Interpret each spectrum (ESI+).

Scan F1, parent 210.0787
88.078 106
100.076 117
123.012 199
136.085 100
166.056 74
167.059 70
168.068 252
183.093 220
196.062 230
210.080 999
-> The ion is C7H16NO4S+. This scan alone may not settle the call. tR 538 s.

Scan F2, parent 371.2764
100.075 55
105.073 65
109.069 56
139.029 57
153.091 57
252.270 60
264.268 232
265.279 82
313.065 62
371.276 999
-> Ion formula probably C19H40NaO5+. Another ion of the same compound would help confirm this. tR 431 s.

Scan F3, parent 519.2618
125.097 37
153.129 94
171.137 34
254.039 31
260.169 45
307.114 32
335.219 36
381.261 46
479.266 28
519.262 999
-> By mass alone: 125.097 C8H13O+. No confident formula. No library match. tR 559 s.

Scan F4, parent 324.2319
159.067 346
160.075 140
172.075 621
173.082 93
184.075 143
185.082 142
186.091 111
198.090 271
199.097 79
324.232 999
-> Ion formula probably C22H30NO+. tR 448 s.
Peaks: 324.232: precursor | 198.090: C13H12NO+ | 186.091: C12H12NO+ | 184.075: C12H10NO+ | 172.075: C11H10NO+ | 160.075: C10H10NO+ | 159.067: C10H9NO+•

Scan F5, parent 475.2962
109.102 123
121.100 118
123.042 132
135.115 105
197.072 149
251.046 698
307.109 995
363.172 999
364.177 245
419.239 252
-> C28H44O4P+; most likely C28H43O4P as [M+H]+. No structure assigned. tR 535 s.
Structure candidates for C28H43O4P [M+H]+, most likely first: CC(C)(C)CC(C)(C)c1ccc(OP(=O)(O)Oc2ccc(C(C)(C)CC(C)(C)C)cc2)cc1: 0.15 | bis(2,4-ditert-butylphenyl) hydrogen phosphate, CC(C)(C)c1ccc(OP(=O)(O)Oc2ccc(C(C)(C)C)cc2C(C)(C)C)c(C(C)(C)C)c1: 0.08 | none of these: 0.77
Peaks: 363.172: C20H28O4P+ | 307.109: C16H20O4P+ | 251.046: C12H12O4P+

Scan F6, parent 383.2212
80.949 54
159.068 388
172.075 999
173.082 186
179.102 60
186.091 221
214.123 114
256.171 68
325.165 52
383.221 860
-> Ion formula probably C24H31O4+. This spectrum alone may not be enough to confirm it. tR 547 s.

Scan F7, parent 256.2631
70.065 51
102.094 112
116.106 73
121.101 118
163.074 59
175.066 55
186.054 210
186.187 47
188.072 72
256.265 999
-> Ion formula probably C16H34NO+. tR 497 s.

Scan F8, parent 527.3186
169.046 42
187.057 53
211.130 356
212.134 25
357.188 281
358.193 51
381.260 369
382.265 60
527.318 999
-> [M+Na]+ of C26H48O9; probably Rha-C10-C10, CCCCCCCC(CC(=O)O)OC(=O)CC(CCCCCCC)OC1OC(C)C(O)C(O)C1O or a near isomer. tR 433 s.
Structure candidates for C26H48O9 [M+Na]+, most likely first: Rha-C10-C10, CCCCCCCC(CC(=O)O)OC(=O)CC(CCCCCCC)OC1OC(C)C(O)C(O)C1O: 0.81 | none of these: 0.19
Peaks: 527.318: precursor | 381.260: C20H38NaO5+ | 357.188: C16H30NaO7+ | 211.130: C10H20NaO3+ | 169.046: C6H10NaO4+

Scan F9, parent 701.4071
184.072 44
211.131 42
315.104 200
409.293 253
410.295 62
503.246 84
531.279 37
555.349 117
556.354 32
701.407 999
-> [M+Na]+ of C34H62O13; a weak lead is CCCCCCCCCC(CC(=O)O)OC(=O)CC(CCCCCCC)OC1OC(C)C(O)C(O)C1OC1OC(C)C(O)C(O)C1O or something close to it. tR 447 s.
Structure candidates for C34H62O13 [M+Na]+, most likely first: CCCCCCCCCC(CC(=O)O)OC(=O)CC(CCCCCCC)OC1OC(C)C(O)C(O)C1OC1OC(C)C(O)C(O)C1O: 0.38 | none of these: 0.62
Peaks: 701.407: precursor | 555.349: C28H52NaO9+ | 315.104: C12H20NaO8+ | 211.131: C10H20NaO3+ | 184.072: C9H12O4+•

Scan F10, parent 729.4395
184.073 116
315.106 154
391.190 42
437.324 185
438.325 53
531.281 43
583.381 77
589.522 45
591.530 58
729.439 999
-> No confident formula. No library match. tR 493 s.

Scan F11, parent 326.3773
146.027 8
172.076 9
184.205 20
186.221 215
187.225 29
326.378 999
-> [M]+ of C22H48N; probably Didecyl-dimethylammonium, CCCCCCCCCC[N+](C)(C)CCCCCCCCCC or a near isomer. tR 442 s.
Structure candidates for C22H48N [M]+, most likely first: Didecyl-dimethylammonium, CCCCCCCCCC[N+](C)(C)CCCCCCCCCC: 0.81 | none of these: 0.19
Peaks: 326.378: precursor | 186.221: C12H28N+ | 184.205: C12H26N+

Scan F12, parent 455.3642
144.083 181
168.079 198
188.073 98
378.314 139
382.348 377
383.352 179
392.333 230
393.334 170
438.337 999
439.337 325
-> Ion formula probably C29H47N2O2+. This scan alone may not settle the call. tR 492 s.
Peaks: 438.337: C29H44NO2+ | 392.333: C28H42N+ | 382.348: C27H44N+ | 378.314: C27H40N+

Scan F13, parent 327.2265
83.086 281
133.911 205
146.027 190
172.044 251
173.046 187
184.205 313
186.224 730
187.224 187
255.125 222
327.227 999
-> By mass alone: 83.086 C6H11+. No confident formula. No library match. tR 545 s.

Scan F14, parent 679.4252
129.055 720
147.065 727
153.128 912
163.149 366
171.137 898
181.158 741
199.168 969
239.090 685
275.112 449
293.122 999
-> [M+H]+ of C34H62O13; a weak lead is CCCCCCCCCC(CC(=O)OC(CCCCCCC)CC(=O)O)OC1OC(C)C(O)C(O)C1OC1OC(C)C(O)C(O)C1O or something close to it. Class: Fatty Acyls. tR 448 s.
Structure candidates for C34H62O13 [M+H]+, most likely first: CCCCCCCCCC(CC(=O)OC(CCCCCCC)CC(=O)O)OC1OC(C)C(O)C(O)C1OC1OC(C)C(O)C(O)C1O: 0.18 | CCCCCCCCCC(CC(=O)O)OC(=O)CC(CCCCCCC)OC1OC(C)C(O)C(O)C1OC1OC(C)C(O)C(O)C1O: 0.14 | none of these: 0.68
Peaks: 293.122: C12H21O8+ | 275.112: C12H19O7+ | 239.090: C12H15O5+ | 181.158: C12H21O+ | 171.137: C10H19O2+ | 163.149: C12H19+ | 153.128: C10H17O+ | 147.065: C6H11O4+ | 129.055: C6H9O3+

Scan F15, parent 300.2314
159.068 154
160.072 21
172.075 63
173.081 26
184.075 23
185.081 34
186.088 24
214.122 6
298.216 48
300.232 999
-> [M+H]+ of C20H29NO; a weak lead is 2-Undecyl-4(1H)-quinolinone, CCCCCCCCCCCc1cc(=O)c2ccccc2[nH]1 or something close to it. tR 430 s.
Structure candidates for C20H29NO [M+H]+, most likely first: 2-Undecyl-4(1H)-quinolinone, CCCCCCCCCCCc1cc(=O)c2ccccc2[nH]1: 0.68 | none of these: 0.32
Peaks: 300.232: precursor | 214.122: C14H16NO+ | 172.075: C11H10NO+ | 159.068: C10H9NO+•

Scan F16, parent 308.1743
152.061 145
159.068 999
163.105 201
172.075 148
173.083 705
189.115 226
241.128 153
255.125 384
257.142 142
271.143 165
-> C19H22N3O+; most likely C19H21N3O as [M+H]+. No structure assigned. This scan alone may not settle the call. tR 455 s.
Peaks: 189.115: C12H15NO+• | 173.083: C11H11NO+• | 159.068: C10H9NO+•

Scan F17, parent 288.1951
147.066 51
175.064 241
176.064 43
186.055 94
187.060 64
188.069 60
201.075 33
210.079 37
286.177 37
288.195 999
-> The ion is C18H26NO2+. This scan alone may not settle the call. tR 557 s.

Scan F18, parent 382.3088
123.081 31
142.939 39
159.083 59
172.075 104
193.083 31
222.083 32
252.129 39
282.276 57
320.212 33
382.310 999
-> Ion formula probably C26H40NO+. This scan alone may not settle the call. tR 554 s.

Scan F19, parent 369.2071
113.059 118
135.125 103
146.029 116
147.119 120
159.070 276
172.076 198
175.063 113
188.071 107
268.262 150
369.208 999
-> Ion formula probably C18H34NaO4S+. Another ion of the same compound would help confirm this. tR 494 s.

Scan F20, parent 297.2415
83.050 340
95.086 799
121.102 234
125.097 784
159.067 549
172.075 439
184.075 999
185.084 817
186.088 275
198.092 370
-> By mass alone: 121.102 C9H13+, 95.086 C7H11+. No confident formula. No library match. tR 439 s.

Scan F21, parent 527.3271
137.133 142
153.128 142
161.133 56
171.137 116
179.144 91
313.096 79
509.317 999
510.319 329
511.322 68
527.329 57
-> Neutral losses: H2O to 509.317. By mass alone: 161.133 C12H17+, 153.128 C10H17O+, 137.133 C10H17+. No confident formula. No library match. tR 462 s.

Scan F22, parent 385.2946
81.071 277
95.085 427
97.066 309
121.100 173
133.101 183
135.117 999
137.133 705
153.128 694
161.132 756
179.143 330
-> Ion formula probably C22H41O5+. tR 462 s.
Peaks: 179.143: C12H19O+ | 161.132: C12H17+ | 153.128: C10H17O+ | 137.133: C10H17+ | 135.117: C10H15+ | 133.101: C10H13+ | 121.100: C9H13+ | 95.085: C7H11+

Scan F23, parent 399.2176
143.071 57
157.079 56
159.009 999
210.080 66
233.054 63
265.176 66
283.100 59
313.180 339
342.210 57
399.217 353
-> Ion formula probably C19H36NaO5S+. This scan alone may not settle the call. tR 459 s.
Peaks: 399.217: precursor | 313.180: C15H30NaO3S+ | 265.176: C14H26NaO3+ | 143.071: C7H11O3+

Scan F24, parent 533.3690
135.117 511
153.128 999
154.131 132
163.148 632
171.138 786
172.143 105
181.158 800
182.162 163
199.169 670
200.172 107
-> [M+H]+ of C28H52O9; a weak lead is CCCCCCCCCC(CC(=O)OC(CCCCCCC)CC(=O)O)OC1OC(C)C(O)C(O)C1O or something close to it. tR 484 s.
Structure candidates for C28H52O9 [M+H]+, most likely first: CCCCCCCCCC(CC(=O)OC(CCCCCCC)CC(=O)O)OC1OC(C)C(O)C(O)C1O: 0.26 | CCCCCCCCCC(CC(=O)O)OC(=O)CC(CCCCCCC)OC1OC(C)C(O)C(O)C1O: 0.18 | none of these: 0.56
Peaks: 199.169: C12H23O2+ | 181.158: C12H21O+ | 171.138: C10H19O2+ | 163.148: C12H19+ | 153.128: C10H17O+ | 135.117: C10H15+

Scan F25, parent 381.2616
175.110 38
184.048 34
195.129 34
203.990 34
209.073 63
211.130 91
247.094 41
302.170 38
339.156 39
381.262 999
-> Ion formula probably C20H38NaO5+. This scan alone may not settle the call. tR 468 s.

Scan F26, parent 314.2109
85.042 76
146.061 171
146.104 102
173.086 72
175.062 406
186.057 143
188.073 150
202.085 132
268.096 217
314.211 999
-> C20H28NO2+; most likely C20H27NO2 as [M+H]+. No structure assigned. tR 478 s.

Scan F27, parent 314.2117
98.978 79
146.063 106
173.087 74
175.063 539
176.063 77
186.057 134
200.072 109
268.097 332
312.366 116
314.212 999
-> Ion formula probably C20H28NO2+. tR 456 s.

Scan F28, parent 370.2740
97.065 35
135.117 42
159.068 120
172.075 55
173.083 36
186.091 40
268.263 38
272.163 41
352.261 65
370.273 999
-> Ion formula probably C24H36NO2+. tR 492 s.

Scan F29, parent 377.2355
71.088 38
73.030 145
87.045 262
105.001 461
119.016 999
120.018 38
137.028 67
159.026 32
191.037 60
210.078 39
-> Ion formula probably C19H37O5S+. This scan alone may not settle the call. tR 460 s.
Peaks: 191.037: C7H11O4S+ | 119.016: C4H7O2S+ | 105.001: C3H5O2S+

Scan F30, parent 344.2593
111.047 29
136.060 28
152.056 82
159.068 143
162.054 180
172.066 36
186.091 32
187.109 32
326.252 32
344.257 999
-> Ion formula probably C22H34NO2+. This scan alone may not settle the call. tR 481 s.

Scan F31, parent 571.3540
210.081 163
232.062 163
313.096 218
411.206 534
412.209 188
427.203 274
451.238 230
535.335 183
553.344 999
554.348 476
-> Neutral losses: H2O to 553.344, 2 H2O to 535.335. No confident formula. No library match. tR 517 s.

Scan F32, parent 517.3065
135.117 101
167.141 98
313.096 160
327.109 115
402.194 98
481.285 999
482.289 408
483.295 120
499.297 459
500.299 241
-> Neutral losses: H2O to 499.297. By mass alone: 135.117 C10H15+. No confident formula. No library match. tR 453 s.

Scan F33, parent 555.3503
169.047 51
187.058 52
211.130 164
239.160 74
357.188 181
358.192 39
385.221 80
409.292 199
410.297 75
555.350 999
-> [M+Na]+ of C28H52O9; a weak lead is CCCCCCCCCC(CC(=O)O)OC(=O)CC(CCCCCCC)OC1OC(C)C(O)C(O)C1O or something close to it. tR 483 s.
Structure candidates for C28H52O9 [M+Na]+, most likely first: CCCCCCCCCC(CC(=O)O)OC(=O)CC(CCCCCCC)OC1OC(C)C(O)C(O)C1O: 0.40 | CCCCCCCCCC(CC(=O)OC(CCCCCCC)CC(=O)O)OC1OC(C)C(O)C(O)C1O: 0.15 | none of these: 0.45
Peaks: 555.350: precursor | 409.292: C22H42NaO5+ | 357.188: C16H30NaO7+ | 211.130: C10H20NaO3+ | 187.058: C6H12NaO5+ | 169.047: C6H10NaO4+

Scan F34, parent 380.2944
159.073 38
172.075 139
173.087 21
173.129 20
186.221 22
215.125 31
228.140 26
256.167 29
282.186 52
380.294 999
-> Ion formula probably C26H38NO+. This scan alone may not settle the call. tR 513 s.

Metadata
Sample origin: Pseudomonas aeruginosa
MS platform: impact
Time: 72 h
Medium: SCFM2 artificial sputum medium
Strain: PAO1
Setting: static 24-well plate, 37 C
Porcine gastric mucin % w/v: 0.5
Data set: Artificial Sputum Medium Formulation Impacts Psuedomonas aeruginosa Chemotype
